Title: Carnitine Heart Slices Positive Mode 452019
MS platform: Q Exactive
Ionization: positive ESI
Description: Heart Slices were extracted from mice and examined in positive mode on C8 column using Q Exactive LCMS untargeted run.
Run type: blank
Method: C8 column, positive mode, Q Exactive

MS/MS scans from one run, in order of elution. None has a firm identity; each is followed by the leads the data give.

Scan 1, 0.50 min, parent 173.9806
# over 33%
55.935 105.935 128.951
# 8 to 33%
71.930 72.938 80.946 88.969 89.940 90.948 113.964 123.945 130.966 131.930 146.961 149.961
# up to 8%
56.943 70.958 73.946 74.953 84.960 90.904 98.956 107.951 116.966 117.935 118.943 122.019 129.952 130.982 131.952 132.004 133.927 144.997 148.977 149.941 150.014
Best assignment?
Likely inorganic or metal-containing ion. (p = 0.80)

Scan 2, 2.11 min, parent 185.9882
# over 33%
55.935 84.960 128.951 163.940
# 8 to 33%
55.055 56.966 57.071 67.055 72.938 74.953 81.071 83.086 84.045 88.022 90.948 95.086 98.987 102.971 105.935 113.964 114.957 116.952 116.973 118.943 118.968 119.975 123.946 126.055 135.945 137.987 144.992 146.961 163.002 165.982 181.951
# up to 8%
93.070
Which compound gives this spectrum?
Likely inorganic or metal-containing ion. (p = 0.65)

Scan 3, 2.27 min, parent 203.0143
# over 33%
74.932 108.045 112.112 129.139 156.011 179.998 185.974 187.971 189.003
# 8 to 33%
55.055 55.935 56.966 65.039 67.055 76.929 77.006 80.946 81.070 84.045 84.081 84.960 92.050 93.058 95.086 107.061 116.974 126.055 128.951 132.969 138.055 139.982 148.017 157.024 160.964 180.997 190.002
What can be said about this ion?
By mass alone: 107.061 C6H7N2+, 84.045 C4H6NO+, 67.055 C5H7+, 65.039 C5H5+, 55.055 C4H7+. Formula: undetermined. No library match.

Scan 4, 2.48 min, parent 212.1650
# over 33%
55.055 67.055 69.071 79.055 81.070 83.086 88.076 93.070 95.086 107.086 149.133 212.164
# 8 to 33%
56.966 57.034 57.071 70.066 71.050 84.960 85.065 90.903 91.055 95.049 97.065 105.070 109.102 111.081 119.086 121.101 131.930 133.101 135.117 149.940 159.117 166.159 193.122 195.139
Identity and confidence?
Precursor loses NH3 to 195.139, CH2O2 to 166.159, C3H9NO2 to 121.101. Tentative formulas, best first: C12H22NO2+ (96% of fragment height). Under C12H22NO2+: main product ions: 195.139 C12H19O2+, 166.159 C11H20N+, 159.117 C12H15+, 149.133 C11H17+, 135.117 C10H15+, 133.101 C10H13+, 121.101 C9H13+, 119.086 C9H11+, 111.081 C7H11O+, 109.102 C8H13+, 107.086 C8H11+, 105.070 C8H9+, 97.065 C6H9O+, 95.086 C7H11+, 95.049 C6H7O+, 93.070 C7H9+, 91.055 C7H7+, 88.076 C4H10NO+, 85.065 C5H9O+, 83.086 C6H11+, 81.070 C6H9+, 79.055 C6H7+, 71.050 C4H7O+, 70.066 C4H8N+, 69.071 C5H9+, 67.055 C5H7+, 57.071 C4H9+, 57.034 C3H5O+, 55.055 C4H7+. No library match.

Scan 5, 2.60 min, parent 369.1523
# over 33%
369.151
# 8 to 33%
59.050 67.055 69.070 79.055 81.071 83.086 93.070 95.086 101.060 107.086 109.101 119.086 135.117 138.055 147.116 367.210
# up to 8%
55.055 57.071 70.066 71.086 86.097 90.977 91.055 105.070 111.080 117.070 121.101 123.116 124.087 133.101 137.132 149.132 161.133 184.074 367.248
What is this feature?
By mass alone: 161.133 C12H17+, 147.116 C11H15+, 137.132 C10H17+, 135.117 C10H15+, 133.101 C10H13+, 123.116 C9H15+, 121.101 C9H13+, 119.086 C9H11+, 117.070 C9H9+, 109.101 C8H13+, 107.086 C8H11+, 105.070 C8H9+, 101.060 C5H9O2+, 95.086 C7H11+, 93.070 C7H9+, 91.055 C7H7+, 86.097 C5H12N+, 83.086 C6H11+, 81.071 C6H9+, 79.055 C6H7+, 71.086 C5H11+, 70.066 C4H8N+, 69.070 C5H9+, 67.055 C5H7+, 59.050 C3H7O+, 57.071 C4H9+, 55.055 C4H7+. Formula: undetermined. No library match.

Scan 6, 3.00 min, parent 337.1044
# over 33%
55.055 [C4H7+] 57.071 [C4H9+] 67.055 [C5H7+] 69.071 [C5H9+] 81.070 [C6H9+] 83.086 [C6H11+] 95.086 [C7H11+] 335.218 337.101
# 8 to 33%
57.034 [C3H5O+] 71.086 [C5H11+] 79.055 [C6H7+] 85.101 [C6H13+] 91.055 [C7H7+] 93.070 [C7H9+] 97.065 [C6H9O+] 97.102 [C7H13+] 105.070 [C8H9+] 107.086 [C8H11+] 109.102 [C8H13+] 111.117 119.086 [C9H11+] 121.101 [C9H13+] 123.117 133.101 [C10H13+]
# up to 8%
59.050 [C3H7O+] 71.050 [C4H7O+] 87.044 [C4H7O2+] 89.060 127.037 [C4H8NaO3+] 135.117 [C10H15+] 149.133 184.074 218.868 303.303 321.315
Which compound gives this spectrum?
C18H18NaO5+; most likely C18H18O5 as [M+Na]+. No structure assigned. (p = 0.75)

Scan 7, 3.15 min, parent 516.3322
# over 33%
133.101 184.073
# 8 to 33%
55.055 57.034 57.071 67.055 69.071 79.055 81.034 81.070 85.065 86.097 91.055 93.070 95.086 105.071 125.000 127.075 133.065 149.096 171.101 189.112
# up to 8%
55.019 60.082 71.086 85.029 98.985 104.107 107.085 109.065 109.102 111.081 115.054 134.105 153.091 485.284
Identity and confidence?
Tentative formulas, best first: C30H46NO6+ (91% of fragment height). Under C30H46NO6+: peaks explained: 189.112 C9H17O4+, 153.091 C9H13O2+, 149.096 C10H13O+, 133.101 C10H13+, 133.065 C9H9O+, 127.075 C7H11O2+, 111.081 C7H11O+, 109.065 C7H9O+, 107.085 C8H11+, 105.071 C8H9+, 104.107 C5H14NO+, 95.086 C7H11+, 93.070 C7H9+, 91.055 C7H7+, 86.097 C5H12N+, 85.065 C5H9O+, 85.029 C4H5O2+, 81.070 C6H9+, 81.034 C5H5O+, 79.055 C6H7+, 71.086 C5H11+, 69.071 C5H9+, 67.055 C5H7+, 60.082 C3H10N+, 57.071 C4H9+, 57.034 C3H5O+, 55.055 C4H7+, 55.019 C3H3O+. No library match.

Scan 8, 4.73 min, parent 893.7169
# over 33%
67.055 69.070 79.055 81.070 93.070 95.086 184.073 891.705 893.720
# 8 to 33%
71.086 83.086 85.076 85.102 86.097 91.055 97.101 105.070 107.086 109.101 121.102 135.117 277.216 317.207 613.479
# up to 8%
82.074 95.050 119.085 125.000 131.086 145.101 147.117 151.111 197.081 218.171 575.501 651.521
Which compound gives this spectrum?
By mass alone: 147.117 C11H15+, 145.101 C11H13+, 135.117 C10H15+, 131.086 C10H11+, 121.102 C9H13+, 119.085 C9H11+, 109.101 C8H13+, 107.086 C8H11+, 105.070 C8H9+, 97.101 C7H13+, 95.086 C7H11+, 95.050 C6H7O+, 93.070 C7H9+, 91.055 C7H7+, 86.097 C5H12N+, 85.102 C6H13+, 85.076 C4H9N2+, 83.086 C6H11+, 81.070 C6H9+, 79.055 C6H7+, 71.086 C5H11+, 69.070 C5H9+, 67.055 C5H7+. Formula: undetermined. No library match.

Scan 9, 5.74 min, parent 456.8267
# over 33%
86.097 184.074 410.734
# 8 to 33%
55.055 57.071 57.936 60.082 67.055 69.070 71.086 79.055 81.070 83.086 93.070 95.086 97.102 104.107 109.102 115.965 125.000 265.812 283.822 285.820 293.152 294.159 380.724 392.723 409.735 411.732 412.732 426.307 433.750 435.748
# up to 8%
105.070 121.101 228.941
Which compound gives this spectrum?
By mass alone: 121.101 C9H13+, 109.102 C8H13+, 105.070 C8H9+, 104.107 C5H14NO+, 97.102 C7H13+, 95.086 C7H11+, 93.070 C7H9+, 86.097 C5H12N+, 83.086 C6H11+, 81.070 C6H9+, 79.055 C6H7+, 71.086 C5H11+, 69.070 C5H9+, 67.055 C5H7+, 60.082 C3H10N+, 57.071 C4H9+, 55.055 C4H7+. Formula: undetermined. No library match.

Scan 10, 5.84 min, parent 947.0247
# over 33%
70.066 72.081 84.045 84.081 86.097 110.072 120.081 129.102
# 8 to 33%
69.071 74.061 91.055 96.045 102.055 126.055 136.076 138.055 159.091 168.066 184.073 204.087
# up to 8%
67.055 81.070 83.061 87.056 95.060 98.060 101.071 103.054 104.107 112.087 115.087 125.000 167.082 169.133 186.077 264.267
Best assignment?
By mass alone: 120.081 C8H10N+, 115.087 C5H11N2O+, 112.087 C5H10N3+, 110.072 C5H8N3+, 104.107 C5H14NO+, 103.054 C8H7+, 102.055 C4H8NO2+, 101.071 C4H9N2O+, 98.060 C5H8NO+, 96.045 C5H6NO+, 95.060 C5H7N2+, 91.055 C7H7+, 87.056 C3H7N2O+, 86.097 C5H12N+, 84.081 C5H10N+, 84.045 C4H6NO+, 83.061 C4H7N2+, 81.070 C6H9+, 74.061 C3H8NO+, 72.081 C4H10N+, 70.066 C4H8N+, 69.071 C5H9+, 67.055 C5H7+. Formula: undetermined. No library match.

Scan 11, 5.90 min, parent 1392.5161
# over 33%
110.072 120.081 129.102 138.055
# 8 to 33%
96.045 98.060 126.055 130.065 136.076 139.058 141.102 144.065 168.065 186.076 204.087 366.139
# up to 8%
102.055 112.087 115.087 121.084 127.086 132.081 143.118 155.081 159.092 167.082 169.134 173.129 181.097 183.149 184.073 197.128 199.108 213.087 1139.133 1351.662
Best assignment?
By mass alone: 159.092 C10H11N2+, 144.065 C6H10NO3+, 130.065 C9H8N+, 120.081 C8H10N+, 112.087 C5H10N3+, 110.072 C5H8N3+, 102.055 C4H8NO2+, 98.060 C5H8NO+, 96.045 C5H6NO+. Formula: undetermined. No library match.

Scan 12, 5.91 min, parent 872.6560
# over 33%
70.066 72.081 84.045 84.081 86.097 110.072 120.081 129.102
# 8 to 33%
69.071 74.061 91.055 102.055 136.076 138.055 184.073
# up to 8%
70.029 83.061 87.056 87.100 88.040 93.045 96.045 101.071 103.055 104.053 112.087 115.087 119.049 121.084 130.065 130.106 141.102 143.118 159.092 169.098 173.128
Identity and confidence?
By mass alone: 159.092 C10H11N2+, 130.065 C9H8N+, 120.081 C8H10N+, 110.072 C5H8N3+, 103.055 C8H7+, 102.055 C4H8NO2+, 101.071 C4H9N2O+, 91.055 C7H7+, 87.056 C3H7N2O+, 86.097 C5H12N+, 84.081 C5H10N+, 84.045 C4H6NO+, 83.061 C4H7N2+, 74.061 C3H8NO+, 72.081 C4H10N+, 70.066 C4H8N+, 69.071 C5H9+. Formula: undetermined. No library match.

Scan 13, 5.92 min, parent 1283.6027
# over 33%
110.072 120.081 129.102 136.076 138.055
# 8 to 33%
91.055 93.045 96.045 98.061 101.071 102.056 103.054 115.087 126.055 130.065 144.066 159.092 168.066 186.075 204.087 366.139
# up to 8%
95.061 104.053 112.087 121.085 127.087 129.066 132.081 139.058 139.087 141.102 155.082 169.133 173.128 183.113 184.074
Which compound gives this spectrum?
By mass alone: 159.092 C10H11N2+, 144.066 C6H10NO3+, 132.081 C9H10N+, 130.065 C9H8N+, 129.066 C5H9N2O2+, 120.081 C8H10N+, 115.087 C5H11N2O+, 112.087 C5H10N3+, 110.072 C5H8N3+, 103.054 C8H7+, 102.056 C4H8NO2+, 101.071 C4H9N2O+, 98.061 C5H8NO+, 96.045 C5H6NO+, 95.061 C5H7N2+, 93.045 C5H5N2+, 91.055 C7H7+. Formula: undetermined. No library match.

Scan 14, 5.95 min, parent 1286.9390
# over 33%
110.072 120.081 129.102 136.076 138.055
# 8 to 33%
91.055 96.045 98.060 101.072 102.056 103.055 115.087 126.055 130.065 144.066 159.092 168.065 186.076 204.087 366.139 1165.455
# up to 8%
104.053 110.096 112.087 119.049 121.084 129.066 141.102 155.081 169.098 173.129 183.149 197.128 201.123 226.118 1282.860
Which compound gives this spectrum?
By mass alone: 159.092 C10H11N2+, 144.066 C6H10NO3+, 130.065 C9H8N+, 129.066 C5H9N2O2+, 120.081 C8H10N+, 115.087 C5H11N2O+, 112.087 C5H10N3+, 110.096 C7H12N+, 110.072 C5H8N3+, 103.055 C8H7+, 102.056 C4H8NO2+, 101.072 C4H9N2O+, 98.060 C5H8NO+, 96.045 C5H6NO+, 91.055 C7H7+. Formula: undetermined. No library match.

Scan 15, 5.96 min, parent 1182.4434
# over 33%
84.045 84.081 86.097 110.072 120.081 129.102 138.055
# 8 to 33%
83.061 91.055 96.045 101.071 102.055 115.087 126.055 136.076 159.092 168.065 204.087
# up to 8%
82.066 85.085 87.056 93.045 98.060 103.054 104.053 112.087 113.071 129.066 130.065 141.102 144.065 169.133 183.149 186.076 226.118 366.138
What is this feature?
By mass alone: 159.092 C10H11N2+, 144.065 C6H10NO3+, 130.065 C9H8N+, 129.066 C5H9N2O2+, 120.081 C8H10N+, 115.087 C5H11N2O+, 112.087 C5H10N3+, 110.072 C5H8N3+, 103.054 C8H7+, 102.055 C4H8NO2+, 101.071 C4H9N2O+, 98.060 C5H8NO+, 96.045 C5H6NO+, 93.045 C5H5N2+, 91.055 C7H7+, 87.056 C3H7N2O+, 86.097 C5H12N+, 84.081 C5H10N+, 84.045 C4H6NO+, 83.061 C4H7N2+. Formula: undetermined. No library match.

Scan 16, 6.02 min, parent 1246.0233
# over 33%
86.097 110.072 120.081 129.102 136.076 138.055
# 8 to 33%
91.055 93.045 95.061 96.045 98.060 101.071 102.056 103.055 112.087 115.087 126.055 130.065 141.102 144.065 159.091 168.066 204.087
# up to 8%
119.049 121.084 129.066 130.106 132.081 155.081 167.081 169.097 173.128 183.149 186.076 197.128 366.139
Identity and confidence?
By mass alone: 159.091 C10H11N2+, 144.065 C6H10NO3+, 132.081 C9H10N+, 130.065 C9H8N+, 129.066 C5H9N2O2+, 120.081 C8H10N+, 115.087 C5H11N2O+, 112.087 C5H10N3+, 110.072 C5H8N3+, 103.055 C8H7+, 102.056 C4H8NO2+, 101.071 C4H9N2O+, 98.060 C5H8NO+, 96.045 C5H6NO+, 95.061 C5H7N2+, 93.045 C5H5N2+, 91.055 C7H7+, 86.097 C5H12N+. Formula: undetermined. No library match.
